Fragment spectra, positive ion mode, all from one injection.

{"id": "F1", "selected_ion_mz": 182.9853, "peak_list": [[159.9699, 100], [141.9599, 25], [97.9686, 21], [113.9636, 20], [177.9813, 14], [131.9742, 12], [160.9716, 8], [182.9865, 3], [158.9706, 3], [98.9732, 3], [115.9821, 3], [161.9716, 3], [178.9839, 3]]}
Likely inorganic or metal-containing ion. Eluted at 599 s.

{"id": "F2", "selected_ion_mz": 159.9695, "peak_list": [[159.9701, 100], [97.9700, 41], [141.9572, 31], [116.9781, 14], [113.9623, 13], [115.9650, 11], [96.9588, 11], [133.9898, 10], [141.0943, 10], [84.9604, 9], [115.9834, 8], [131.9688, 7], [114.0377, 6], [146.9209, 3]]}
Tentative composition C4H2NO4S+. A better scan would help confirm this. Eluted at 600 s.

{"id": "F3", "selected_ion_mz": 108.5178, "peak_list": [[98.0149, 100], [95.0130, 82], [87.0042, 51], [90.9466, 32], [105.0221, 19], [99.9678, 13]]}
Likely inorganic or metal-containing ion. A better scan would help confirm this. Eluted at 599 s.

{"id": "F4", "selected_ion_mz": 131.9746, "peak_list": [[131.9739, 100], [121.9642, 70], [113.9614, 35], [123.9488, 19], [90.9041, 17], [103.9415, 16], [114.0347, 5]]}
Likely inorganic or metal-containing ion. Eluted at 600 s.

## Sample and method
Organism or sample type: Homo sapiens
Acquired on: maXis
Preparation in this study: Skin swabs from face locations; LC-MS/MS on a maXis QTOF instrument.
Treatment: Colgate facial cleanser
Time: day 14, 4 hours after use
Material: facial skin swab
Project: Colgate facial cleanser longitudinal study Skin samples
